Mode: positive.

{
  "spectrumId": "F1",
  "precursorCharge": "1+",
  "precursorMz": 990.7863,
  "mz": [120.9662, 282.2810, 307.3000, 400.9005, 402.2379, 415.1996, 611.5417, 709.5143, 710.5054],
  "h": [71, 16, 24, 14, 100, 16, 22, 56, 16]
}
Best ion formula, uncertain: C57H110NNaO8P+. Another ion of the same compound would help confirm this. Confidence 0.76. Observed at 19.7 min. Collision energy 30.
Fragment ions: 307.3000 C21H39O+; 402.2379 C18H38NNaO5P+

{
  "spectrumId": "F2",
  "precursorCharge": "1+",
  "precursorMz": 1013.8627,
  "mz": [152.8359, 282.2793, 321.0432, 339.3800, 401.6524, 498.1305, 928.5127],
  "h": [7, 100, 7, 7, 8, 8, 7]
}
Best ion formula, uncertain: C59H118N2O8P+. This scan alone may not settle the call. Confidence 0.69. Observed at 19.7 min. Collision energy 30.
Fragment ions: 282.2793 C18H36NO+

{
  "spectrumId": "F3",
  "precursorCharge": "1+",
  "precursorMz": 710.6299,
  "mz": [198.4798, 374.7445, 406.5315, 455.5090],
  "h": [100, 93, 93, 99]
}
Ion formula C43H84NO6+; adduct and structure open. This scan alone may not settle the call. Some main peaks are unassigned, so the spectrum may be mixed. Observed at 19.7 min. Collision energy 30.

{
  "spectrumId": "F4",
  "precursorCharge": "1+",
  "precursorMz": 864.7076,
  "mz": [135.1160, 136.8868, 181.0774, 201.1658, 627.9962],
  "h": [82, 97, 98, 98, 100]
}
Best ion formula, uncertain: C55H94NO6+. Some main peaks are unassigned, so the spectrum may be mixed. Observed at 19.7 min. Collision energy 30.

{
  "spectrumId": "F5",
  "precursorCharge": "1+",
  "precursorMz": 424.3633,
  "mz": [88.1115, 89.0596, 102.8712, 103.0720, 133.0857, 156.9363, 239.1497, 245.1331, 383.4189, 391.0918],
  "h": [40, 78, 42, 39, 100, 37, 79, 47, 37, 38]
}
Best ion formula, uncertain: C22H50NO6+. The spectrum may be mixed. Observed at 19.7 min. Collision energy 30.

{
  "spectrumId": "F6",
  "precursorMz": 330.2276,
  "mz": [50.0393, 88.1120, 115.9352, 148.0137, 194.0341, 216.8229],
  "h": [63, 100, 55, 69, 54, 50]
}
Best ion formula, uncertain: C17H32NO5+. Some main peaks are unassigned, so the spectrum may be mixed. The spectrum may be mixed. Observed at 19.7 min. Collision energy 30.

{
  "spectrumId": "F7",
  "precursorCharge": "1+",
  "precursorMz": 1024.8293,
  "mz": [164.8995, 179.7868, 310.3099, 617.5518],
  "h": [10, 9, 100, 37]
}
Ion C60H115NO9P+, likely [M+H]+ of C60H114NO9P; structure open. Likely class: Glycerophospholipids. Confidence 0.72. Observed at 19.7 min. Collision energy 30.
Fragment ions: 310.3099 C20H40NO+
Chance of each structure for C60H114NO9P [M+H]+: 0.18 CCCCCC=CCC=CCCCCCCCCCC(=O)OCC(COP(=O)(O)OCCNC(=O)CCCCCCCCCCCCCCCCC)OC(=O)CCCCCCCCCCCCCCCC; 0.08 CCCCCC=CCC=CCCCCCCCC(=O)OCC(COP(=O)(O)OCCNC(=O)CCCCCCCCCCCCCCCCC)OC(=O)CCCCCCCCCCCCCCCCCC; 0.05 CCCCCC=CCC=CCCCCCCCCCCCC(=O)OCC(COP(=O)(O)OCCNC(=O)CCCCCCCCCCCCCCCCC)OC(=O)CCCCCCCCCCCCCC; 0.04 CCCCCC=CCC=CCCCCCCCCCCCC(=O)OC(COC(=O)CCCCCCCCCCCCCC)COP(=O)(O)OCCNC(=O)CCCCCCCCCCCCCCCCC; 0.65 other

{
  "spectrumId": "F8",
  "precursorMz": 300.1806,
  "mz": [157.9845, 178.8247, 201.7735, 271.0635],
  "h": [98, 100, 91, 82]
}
Best ion formula, uncertain: C15H26NO5+. Another ion of the same compound would help confirm this. Some main peaks are unassigned, so the spectrum may be mixed. Observed at 19.7 min. Collision energy 30.

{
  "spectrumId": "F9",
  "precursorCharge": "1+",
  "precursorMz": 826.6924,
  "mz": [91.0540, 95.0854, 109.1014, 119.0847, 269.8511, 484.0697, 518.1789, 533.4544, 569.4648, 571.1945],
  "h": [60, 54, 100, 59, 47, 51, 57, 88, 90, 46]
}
Best ion formula, uncertain: C52H92NO6+. Confidence 0.69. Observed at 19.7 min. Collision energy 30.
Fragment ions: 91.0540 C7H7+; 95.0854 C7H11+; 109.1014 C8H13+; 119.0847 C9H11+; 533.4544 C34H61O4+

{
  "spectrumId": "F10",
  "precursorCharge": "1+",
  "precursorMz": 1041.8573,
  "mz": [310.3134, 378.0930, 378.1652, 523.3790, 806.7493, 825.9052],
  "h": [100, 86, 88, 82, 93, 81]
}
Best ion formula, uncertain: C60H118N2O9P+. Another ion of the same compound would help confirm this. Observed at 19.7 min. Collision energy 30.

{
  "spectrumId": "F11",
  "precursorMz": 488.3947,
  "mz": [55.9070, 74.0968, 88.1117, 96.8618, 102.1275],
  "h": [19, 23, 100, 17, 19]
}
Fragments with one fitting formula: 102.1275 C6H16N+, 88.1117 C5H14N+. Formula: undetermined. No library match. The spectrum may be mixed. Observed at 19.7 min. Collision energy 30.

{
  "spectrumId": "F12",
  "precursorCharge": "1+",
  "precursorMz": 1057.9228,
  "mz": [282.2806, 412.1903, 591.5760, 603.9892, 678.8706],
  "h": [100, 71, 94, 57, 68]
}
Best ion formula, uncertain: C62H126N2O8P+. This scan alone may not settle the call. Observed at 19.8 min. Collision energy 30.

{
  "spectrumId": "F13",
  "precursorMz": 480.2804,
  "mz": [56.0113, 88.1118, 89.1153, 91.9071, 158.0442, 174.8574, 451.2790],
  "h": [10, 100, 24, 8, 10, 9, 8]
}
Fragments with one fitting formula: 88.1118 C5H14N+. Tentative formulas, best first: C22H42NO10+, score 0.30. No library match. The spectrum may be mixed. Observed at 19.8 min. Collision energy 30.

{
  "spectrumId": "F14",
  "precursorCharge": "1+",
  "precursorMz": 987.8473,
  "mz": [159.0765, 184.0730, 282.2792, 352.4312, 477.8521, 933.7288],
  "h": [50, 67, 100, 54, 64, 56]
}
Best ion formula, uncertain: C57H116N2O8P+. Another ion of the same compound would help confirm this. Confidence 0.82. Observed at 19.8 min. Collision energy 30.
Fragment ions: 159.0765 C6H11N2O3+; 184.0730 C5H15NO4P+; 282.2792 C18H36NO+

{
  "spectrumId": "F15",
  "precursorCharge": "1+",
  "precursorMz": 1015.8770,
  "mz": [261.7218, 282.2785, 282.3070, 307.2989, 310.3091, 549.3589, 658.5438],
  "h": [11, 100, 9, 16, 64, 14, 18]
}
Best ion formula, uncertain: C59H120N2O8P+. Confidence 0.58. Observed at 19.8 min. Collision energy 30.
Fragment ions: 282.2785 C18H36NO+; 307.2989 C21H39O+; 310.3091 C20H40NO+

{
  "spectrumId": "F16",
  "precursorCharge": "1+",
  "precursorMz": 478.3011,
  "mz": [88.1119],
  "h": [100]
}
Fragments with one fitting formula: 88.1119 C5H14N+. Tentative formulas, best first: C23H44NO9+, score 0.84. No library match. The spectrum may be mixed. Observed at 19.9 min. Collision energy 30.

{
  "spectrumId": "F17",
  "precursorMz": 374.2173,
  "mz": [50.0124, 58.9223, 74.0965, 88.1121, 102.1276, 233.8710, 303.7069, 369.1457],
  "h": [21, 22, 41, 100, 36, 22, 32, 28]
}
Fragments with one fitting formula: 102.1276 C6H16N+, 88.1121 C5H14N+, 74.0965 C4H12N+. Formula: undetermined. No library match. The spectrum may be mixed. Observed at 19.9 min. Collision energy 30.

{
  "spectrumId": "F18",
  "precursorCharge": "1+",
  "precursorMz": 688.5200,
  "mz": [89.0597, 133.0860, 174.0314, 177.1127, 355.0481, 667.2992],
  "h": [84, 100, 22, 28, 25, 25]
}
[M+NH4]+ of C34H70O12; a weak lead is CCCCCCCCCCCCOCCOCCOCCOCCOCCOCCOCCOCCOCCOCCOCCO or something close to it. Likely class: Organooxygen compounds. Confidence 0.66. Observed at 19.9 min. Collision energy 30.
Fragment ions: 89.0597 C4H9O2+; 133.0860 C6H13O3+; 174.0314 C10H6O3+•; 177.1127 C8H17O4+
Chance of each structure for C34H70O12 [M+NH4]+: 0.66 CCCCCCCCCCCCOCCOCCOCCOCCOCCOCCOCCOCCOCCOCCOCCO; 0.34 other

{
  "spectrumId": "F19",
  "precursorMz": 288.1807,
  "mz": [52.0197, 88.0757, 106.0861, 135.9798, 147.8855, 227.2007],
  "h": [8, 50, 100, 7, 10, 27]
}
Best ion formula, uncertain: C14H26NO5+. Possibly formed in the source. Confidence 0.53. The spectrum may be mixed. Observed at 19.9 min. Collision energy 30.
Fragment ions: 88.0757 C4H10NO+; 106.0861 C4H12NO2+

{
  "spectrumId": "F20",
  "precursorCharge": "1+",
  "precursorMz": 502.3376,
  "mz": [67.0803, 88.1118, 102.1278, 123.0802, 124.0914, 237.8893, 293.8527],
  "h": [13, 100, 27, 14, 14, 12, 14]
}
Tentative formulas, best first: C26H48NO8+, score 0.69. If C26H48NO8+: peaks explained: 123.0802 C8H11O+, 102.1278 C6H16N+, 88.1118 C5H14N+. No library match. The spectrum may be mixed. Observed at 19.9 min. Collision energy 30.

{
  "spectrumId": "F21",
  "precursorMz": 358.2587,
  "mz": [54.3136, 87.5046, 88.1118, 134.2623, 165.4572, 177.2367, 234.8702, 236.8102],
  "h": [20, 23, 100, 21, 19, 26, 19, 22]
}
Best ion formula, uncertain: C19H36NO5+. Another ion of the same compound would help confirm this. Some main peaks are unassigned, so the spectrum may be mixed. The spectrum may be mixed. Observed at 19.9 min. Collision energy 30.

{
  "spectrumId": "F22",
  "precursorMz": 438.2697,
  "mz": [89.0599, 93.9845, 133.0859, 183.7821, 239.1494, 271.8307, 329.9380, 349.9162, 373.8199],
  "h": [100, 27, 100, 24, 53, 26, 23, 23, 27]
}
Best ion formula, uncertain: C20H40NO9+. This spectrum alone may not be enough to confirm it. Confidence 0.77. The spectrum may be mixed. Observed at 19.9 min. Collision energy 30.
Fragment ions: 89.0599 C4H9O2+; 133.0859 C6H13O3+; 239.1494 C10H23O6+

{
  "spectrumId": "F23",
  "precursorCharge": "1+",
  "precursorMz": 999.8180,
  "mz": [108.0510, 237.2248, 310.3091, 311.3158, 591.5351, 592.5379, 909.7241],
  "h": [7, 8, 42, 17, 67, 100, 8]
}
Ion formula C58H113NO9P+; adduct and structure open. What was isolated is the M+1 isotope of that ion. Observed at 20.0 min. Collision energy 30.

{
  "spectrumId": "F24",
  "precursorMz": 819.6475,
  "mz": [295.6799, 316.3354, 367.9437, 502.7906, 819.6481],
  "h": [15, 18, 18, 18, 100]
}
Ion formula C51H88NaO6+; adduct and structure open. Another ion of the same compound would help confirm this. The spectrum may be mixed. Observed at 20.0 min. Collision energy 30.

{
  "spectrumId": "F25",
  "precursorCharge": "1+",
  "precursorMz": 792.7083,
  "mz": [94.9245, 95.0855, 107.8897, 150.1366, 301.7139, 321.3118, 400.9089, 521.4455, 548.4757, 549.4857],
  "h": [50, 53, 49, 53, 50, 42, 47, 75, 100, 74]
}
Best ion formula, uncertain: C49H94NO6+. Observed at 20.0 min. Collision energy 30.

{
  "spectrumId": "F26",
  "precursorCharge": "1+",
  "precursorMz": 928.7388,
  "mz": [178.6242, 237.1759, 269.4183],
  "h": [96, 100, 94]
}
Best ion formula, uncertain: C60H98NO6+. This scan alone may not settle the call. Some main peaks are unassigned, so the spectrum may be mixed. Observed at 20.1 min. Collision energy 30.

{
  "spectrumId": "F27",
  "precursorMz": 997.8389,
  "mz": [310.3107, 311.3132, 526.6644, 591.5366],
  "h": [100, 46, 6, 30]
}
Best ion formula, uncertain: C59H115NO8P+. What was isolated is the M+1 isotope of that ion. Confidence 0.79. Observed at 20.1 min. Collision energy 30.

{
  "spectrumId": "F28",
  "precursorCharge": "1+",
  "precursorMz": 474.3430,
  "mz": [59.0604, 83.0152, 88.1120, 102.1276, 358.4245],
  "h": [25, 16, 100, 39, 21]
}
Fragments with one fitting formula: 102.1276 C6H16N+, 88.1120 C5H14N+, 59.0604 C2H7N2+. Formula: undetermined. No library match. The spectrum may be mixed. Observed at 20.1 min. Collision energy 30.

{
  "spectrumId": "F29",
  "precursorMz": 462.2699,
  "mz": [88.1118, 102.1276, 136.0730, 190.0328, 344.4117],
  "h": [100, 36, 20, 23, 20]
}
Fragments with one fitting formula: 102.1276 C6H16N+, 88.1118 C5H14N+. Formula: undetermined. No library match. The spectrum may be mixed. Observed at 20.1 min. Collision energy 30.

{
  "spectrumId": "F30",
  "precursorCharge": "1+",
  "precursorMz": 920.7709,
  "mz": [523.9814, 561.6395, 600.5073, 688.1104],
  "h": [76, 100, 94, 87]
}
Best ion formula, uncertain: C59H102NO6+. This scan alone may not settle the call. Observed at 20.1 min. Collision energy 30.

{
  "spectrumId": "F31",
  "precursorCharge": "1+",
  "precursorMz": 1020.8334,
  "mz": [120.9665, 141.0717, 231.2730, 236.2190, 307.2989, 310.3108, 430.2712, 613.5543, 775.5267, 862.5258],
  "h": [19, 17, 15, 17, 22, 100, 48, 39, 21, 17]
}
Ion C61H115NO8P+, likely [M+H]+ of C61H114NO8P; structure open. This scan alone may not settle the call. Confidence 0.79. Observed at 20.2 min. Collision energy 30.
Fragment ions: 307.2989 C21H39O+; 310.3108 C20H40NO+; 430.2712 C22H41NO5P+; 613.5543 C41H73O3+
Chance of each structure for C61H114NO8P [M+H]+: 0.10 CCCCC=CCCCCCCCCCCCCOCC(COP(=O)(O)OCCNC(=O)CCCCCCCCCCCCCCCCC)OC(=O)CCCCCCC=CCC=CCC=CCCCCC; 0.06 CCC=CCC=CCC=CCCCCCCCC(=O)OC(COCCCCCCCCCCC=CCCCCCCCC)COP(=O)(O)OCCNC(=O)CCCCCCCCCCCCCCCCC; 0.84 other

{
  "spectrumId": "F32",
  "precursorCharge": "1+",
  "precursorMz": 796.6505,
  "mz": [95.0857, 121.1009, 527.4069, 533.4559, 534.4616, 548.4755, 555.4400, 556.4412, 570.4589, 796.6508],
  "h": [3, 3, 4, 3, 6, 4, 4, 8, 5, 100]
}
Ion formula C49H88NaO6+; adduct and structure open. Likely class: Glycerolipids. What was isolated is the M+1 isotope of that ion. Confidence 0.98. Observed at 20.2 min. Collision energy 30.

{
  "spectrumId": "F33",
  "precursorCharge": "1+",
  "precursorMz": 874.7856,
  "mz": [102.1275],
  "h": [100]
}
Best ion formula, uncertain: C55H104NO6+. Confidence 0.65. Observed at 20.2 min. Collision energy 30.
Fragment ions: 102.1275 C6H16N+

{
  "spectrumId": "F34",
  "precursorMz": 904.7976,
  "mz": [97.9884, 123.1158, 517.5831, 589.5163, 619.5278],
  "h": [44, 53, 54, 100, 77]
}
Ion formula C56H106NO7+; adduct and structure open. This scan alone may not settle the call. Observed at 20.3 min. Collision energy 30.

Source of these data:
Source: Caenorhabditis elegans
Mass spectrometer: Thermo Orbitrap ID-X Tribrid
Genotype: osm-8(dr170) mutant
Method: positive mode lipidomics, C18
Medium: NGM plates with OP50, 51 mM NaCl
Time: day 1 adult
Material: whole worms (day 1 adults)
Sample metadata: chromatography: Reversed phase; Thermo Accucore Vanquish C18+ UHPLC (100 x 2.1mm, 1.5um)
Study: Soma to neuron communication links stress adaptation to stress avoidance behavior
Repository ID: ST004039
